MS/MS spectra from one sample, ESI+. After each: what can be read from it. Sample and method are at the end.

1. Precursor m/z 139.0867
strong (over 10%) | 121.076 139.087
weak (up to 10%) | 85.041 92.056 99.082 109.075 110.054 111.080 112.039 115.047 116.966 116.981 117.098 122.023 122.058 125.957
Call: C7H11N2O+; most likely C7H10N2O as [M+H]+. No structure assigned. Retention time: 1.7 min.

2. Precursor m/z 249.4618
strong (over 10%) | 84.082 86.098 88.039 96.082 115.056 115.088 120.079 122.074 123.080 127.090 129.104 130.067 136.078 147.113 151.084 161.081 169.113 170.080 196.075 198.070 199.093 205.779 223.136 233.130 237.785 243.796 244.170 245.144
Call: Not annotated. Retention time: 1.7 min.

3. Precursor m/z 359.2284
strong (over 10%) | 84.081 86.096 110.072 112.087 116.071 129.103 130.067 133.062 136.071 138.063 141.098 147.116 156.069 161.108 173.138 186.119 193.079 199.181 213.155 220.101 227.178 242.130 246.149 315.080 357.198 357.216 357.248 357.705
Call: C16H31N4O5+; most likely C16H30N4O5 as [M+H]+. No structure assigned. Likely class: Polypeptides. This scan alone may not settle the call. Estimated probability 0.92. Retention time: 1.7 min.
Structure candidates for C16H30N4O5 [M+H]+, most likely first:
  Ile-Leu-Asn, CCC(C)C(N)C(=O)NC(CC(C)C)C(=O)NC(CC(N)=O)C(=O)O 5%
  Leu-Ile-Asn, CCC(C)C(NC(=O)C(N)CC(C)C)C(=O)NC(CC(N)=O)C(=O)O 4%
  Leu-Leu-Asn, CC(C)CC(N)C(=O)NC(CC(C)C)C(=O)NC(CC(N)=O)C(=O)O 4%
  Ile-Ile-Asn, CCC(C)C(N)C(=O)NC(C(=O)NC(CC(N)=O)C(=O)O)C(C)CC 3%
  none of these 84%
Peak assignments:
  84.081 C5H10N+
  86.096 C5H12N+
  110.072 C5H8N3+
  112.087 C5H10N3+
  116.071 C5H10NO2+
  129.103 C6H13N2O+
  133.062 C4H9N2O3+
  136.071 C3H10N3O3+
  147.116 C11H15+
  156.069 C10H8N2+•
  161.108 C10H13N2+
  199.181 C11H23N2O+
  242.130 C14H16N3O+
  246.149 C15H20NO2+

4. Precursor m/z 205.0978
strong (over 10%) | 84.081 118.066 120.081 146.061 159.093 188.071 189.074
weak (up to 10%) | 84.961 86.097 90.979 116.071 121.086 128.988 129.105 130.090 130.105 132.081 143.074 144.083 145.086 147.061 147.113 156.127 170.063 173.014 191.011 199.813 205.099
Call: C11H13N2O2+; most likely C11H12N2O2 as [M+H]+. No structure assigned. This scan alone may not settle the call. Estimated probability 0.84. Retention time: 1.7 min.
Structure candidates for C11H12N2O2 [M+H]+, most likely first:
  Tryptophan, NC(Cc1c[nH]c2ccccc12)C(=O)O 30%
  2-(1H-indol-3-ylmethylamino)acetic acid, O=C(O)CNCc1c[nH]c2ccccc12 4%
  2-amino-3-indolizin-1-ylpropanoic acid, NC(Cc1ccn2ccccc12)C(=O)O 3%
  none of these 63%
Peak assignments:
  84.081 C5H10N+
  120.081 C8H10N+ (loss of C3H3NO2)
  146.061 C9H8NO+ (loss of C2H5NO)
  188.071 C11H10NO2+ (loss of NH3)
  205.099 precursor

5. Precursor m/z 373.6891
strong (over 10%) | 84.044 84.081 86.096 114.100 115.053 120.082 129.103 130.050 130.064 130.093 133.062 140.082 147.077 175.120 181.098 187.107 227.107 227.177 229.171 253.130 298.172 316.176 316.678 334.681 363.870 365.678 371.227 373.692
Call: Low-mass fragments fit 130.050 C5H8NO3+, 129.103 C6H13N2O+, 86.096 C5H12N+, 84.081 C5H10N+, 84.044 C4H6NO+. Retention time: 1.7 min.

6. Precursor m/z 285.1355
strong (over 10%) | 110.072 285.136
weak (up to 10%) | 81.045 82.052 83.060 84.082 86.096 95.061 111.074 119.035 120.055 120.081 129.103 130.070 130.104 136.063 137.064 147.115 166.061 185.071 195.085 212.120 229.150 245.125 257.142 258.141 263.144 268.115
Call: Tentatively CYCLO(-HIS-PHE), O=C1NC(Cc2cnc[nH]2)C(=O)NC1Cc1ccccc1 or a related isomer (C15H16N4O2, [M+H]+). Likely class: Carboxylic acids and derivatives. Estimated probability 0.67. Retention time: 1.7 min.
Structure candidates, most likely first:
  CYCLO(-HIS-PHE), O=C1NC(Cc2cnc[nH]2)C(=O)NC1Cc1ccccc1 as [M+H]+ 67%
  Phe-his, NC(Cc1ccccc1)C(=O)NC(Cc1cnc[nH]1)C(=O)O as [M+H-H2O]+ 9%
  none of these 24%
Peak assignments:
  81.045 C4H5N2+
  83.060 C4H7N2+
  84.082 C5H10N+
  86.096 C5H12N+
  95.061 C5H7N2+
  110.072 C5H8N3+
  120.081 C8H10N+
  136.063 C7H8N2O+•
  166.061 C7H8N3O2+
  285.136 precursor

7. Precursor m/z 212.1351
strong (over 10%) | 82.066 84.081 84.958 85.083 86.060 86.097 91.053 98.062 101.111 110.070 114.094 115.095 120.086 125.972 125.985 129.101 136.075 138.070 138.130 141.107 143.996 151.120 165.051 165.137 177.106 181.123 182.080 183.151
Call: Not annotated. Retention time: 1.7 min.

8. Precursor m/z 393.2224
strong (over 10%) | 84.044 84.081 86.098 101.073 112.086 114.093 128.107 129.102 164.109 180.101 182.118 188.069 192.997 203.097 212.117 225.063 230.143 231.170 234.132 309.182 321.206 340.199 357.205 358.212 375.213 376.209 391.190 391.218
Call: Best ion formula, uncertain: C17H33N2O8+. This scan alone may not settle the call. Estimated probability 0.80. Retention time: 1.7 min.
Peak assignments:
  84.044 C4H6NO+
  84.081 C5H10N+
  86.098 C5H12N+
  128.107 C7H14NO+
  129.102 C6H13N2O+
  180.101 C10H14NO2+
  182.118 C10H16NO2+
  192.997 C5H5O8+
  212.117 C10H16N2O3+•
  230.143 C14H18N2O+•
  231.170 C11H23N2O3+
  309.182 C16H25N2O4+ (loss of CH8O4)
  358.212 C17H30N2O6+•
  375.213 C17H31N2O7+ (loss of H2O)

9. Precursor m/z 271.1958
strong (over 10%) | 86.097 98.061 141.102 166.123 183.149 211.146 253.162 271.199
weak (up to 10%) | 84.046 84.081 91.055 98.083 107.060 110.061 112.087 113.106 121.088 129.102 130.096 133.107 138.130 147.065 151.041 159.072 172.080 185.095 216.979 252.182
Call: Low-mass fragments fit 112.087 C5H10N3+, 86.097 C5H12N+, 84.081 C5H10N+. Retention time: 1.8 min.

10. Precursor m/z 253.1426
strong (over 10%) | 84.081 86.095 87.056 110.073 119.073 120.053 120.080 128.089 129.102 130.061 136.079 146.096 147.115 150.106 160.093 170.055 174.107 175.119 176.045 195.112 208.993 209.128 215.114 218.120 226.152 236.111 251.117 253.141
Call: Low-mass fragments fit 146.096 C10H12N+, 87.056 C3H7N2O+, 84.081 C5H10N+. Retention time: 1.8 min.

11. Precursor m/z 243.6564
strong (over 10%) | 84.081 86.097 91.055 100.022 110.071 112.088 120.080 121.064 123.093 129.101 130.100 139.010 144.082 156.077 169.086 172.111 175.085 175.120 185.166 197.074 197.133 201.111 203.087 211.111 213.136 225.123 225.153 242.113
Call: No annotation. Retention time: 1.8 min.

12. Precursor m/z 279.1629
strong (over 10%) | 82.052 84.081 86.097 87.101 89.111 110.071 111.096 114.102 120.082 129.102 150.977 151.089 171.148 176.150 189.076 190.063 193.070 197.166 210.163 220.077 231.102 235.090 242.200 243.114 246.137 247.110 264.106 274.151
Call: Low-mass fragments fit 120.082 C8H10N+, 114.102 C5H12N3+, 110.071 C5H8N3+, 86.097 C5H12N+, 84.081 C5H10N+. Retention time: 1.8 min.

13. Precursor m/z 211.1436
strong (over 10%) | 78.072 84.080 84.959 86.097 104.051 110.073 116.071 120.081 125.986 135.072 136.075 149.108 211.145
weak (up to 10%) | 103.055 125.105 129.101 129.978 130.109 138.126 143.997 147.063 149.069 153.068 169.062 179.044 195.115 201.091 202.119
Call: Best ion formula, uncertain: C11H19N2O2+. This scan alone may not settle the call. Retention time: 1.9 min.

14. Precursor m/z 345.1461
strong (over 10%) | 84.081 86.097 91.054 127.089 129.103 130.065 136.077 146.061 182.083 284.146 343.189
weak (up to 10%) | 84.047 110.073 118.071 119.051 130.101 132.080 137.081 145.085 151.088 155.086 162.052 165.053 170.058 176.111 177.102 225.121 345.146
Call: Likely Tyr-Tyr, NC(Cc1ccc(O)cc1)C(=O)NC(Cc1ccc(O)cc1)C(=O)O or a close isomer (C18H20N2O5, [M+H]+). Likely class: Carboxylic acids and derivatives. Estimated probability 0.75. Retention time: 1.9 min.
Structure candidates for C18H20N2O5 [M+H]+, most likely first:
  Tyr-Tyr, NC(Cc1ccc(O)cc1)C(=O)NC(Cc1ccc(O)cc1)C(=O)O 39%
  none of these 61%
Peak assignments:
  84.081 C5H10N+
  86.097 C5H12N+
  91.054 C7H7+
  129.103 C6H13N2O+
  130.065 C9H8N+
  132.080 C9H10N+
  136.077 C8H10NO+
  146.061 C9H8NO+
  155.086 C12H11+
  177.102 C10H13N2O+
  345.146 precursor

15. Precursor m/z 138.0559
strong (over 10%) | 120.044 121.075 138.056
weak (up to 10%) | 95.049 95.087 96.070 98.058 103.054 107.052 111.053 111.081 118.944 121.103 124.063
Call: Composition C7H8NO2+; not identified further. This scan alone may not settle the call. Retention time: 1.9 min.

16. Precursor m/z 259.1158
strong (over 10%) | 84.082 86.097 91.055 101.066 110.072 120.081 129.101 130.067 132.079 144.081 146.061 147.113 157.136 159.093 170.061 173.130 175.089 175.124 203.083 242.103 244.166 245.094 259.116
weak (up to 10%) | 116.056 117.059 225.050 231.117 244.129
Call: Low-mass fragments fit 147.113 C6H15N2O2+, 120.081 C8H10N+, 91.055 C7H7+, 86.097 C5H12N+. Retention time: 1.9 min.

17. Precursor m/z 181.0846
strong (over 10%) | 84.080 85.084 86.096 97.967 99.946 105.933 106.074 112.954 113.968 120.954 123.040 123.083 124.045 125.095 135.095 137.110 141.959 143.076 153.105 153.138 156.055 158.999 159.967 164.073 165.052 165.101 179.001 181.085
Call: Likely inorganic or metal-containing ion. This scan alone may not settle the call. Estimated probability 0.78. Retention time: 1.9 min.

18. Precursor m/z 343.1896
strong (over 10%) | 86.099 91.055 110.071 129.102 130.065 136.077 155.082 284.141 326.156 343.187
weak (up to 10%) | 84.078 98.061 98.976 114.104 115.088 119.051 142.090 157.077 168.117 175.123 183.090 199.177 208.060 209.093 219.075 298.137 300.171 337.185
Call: Best ion formula, uncertain: C17H23N6O2+. This spectrum alone may not be enough to confirm it. Estimated probability 0.54. Retention time: 1.9 min.
Structure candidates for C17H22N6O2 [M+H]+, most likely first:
  NC(N)=NCCCC1NC(=O)C(Cc2c[nH]c3ccccc23)NC1=O 22%
  none of these 78%
Peak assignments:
  91.055 C7H7+
  98.061 C5H8NO+
  110.071 C5H8N3+
  129.102 C6H13N2O+
  130.065 C9H8N+
  155.082 C7H11N2O2+
  157.077 C10H9N2+
  175.123 C11H15N2+
  219.075 C9H9N5O2+•
  284.141 C16H18N3O2+ (loss of CH5N3)
  343.187 precursor

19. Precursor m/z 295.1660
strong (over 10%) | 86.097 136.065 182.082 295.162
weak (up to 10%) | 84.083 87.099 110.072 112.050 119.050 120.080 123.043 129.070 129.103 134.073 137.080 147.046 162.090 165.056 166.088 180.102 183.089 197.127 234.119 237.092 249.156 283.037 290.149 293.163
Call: Likely H-Leu-Tyr-OH, CC(C)CC(N)C(=O)NC(Cc1ccc(O)cc1)C(=O)O or a close isomer (C15H22N2O4, [M+H]+). Likely class: Carboxylic acids and derivatives. Estimated probability 0.76. Retention time: 1.9 min.
Structure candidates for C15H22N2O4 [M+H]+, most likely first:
  H-Leu-Tyr-OH, CC(C)CC(N)C(=O)NC(Cc1ccc(O)cc1)C(=O)O 24%
  Ile-Tyr, CCC(C)C(N)C(=O)NC(Cc1ccc(O)cc1)C(=O)O 13%
  none of these 63%
Peak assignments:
  86.097 C5H12N+
  120.080 C8H10N+
  129.103 C6H13N2O+
  182.082 C9H12NO3+

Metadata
Mass spectrometer: maXis
Run details: method: maXis; run type: blank
Title: UCSF E lenta cultures of 30 isolates
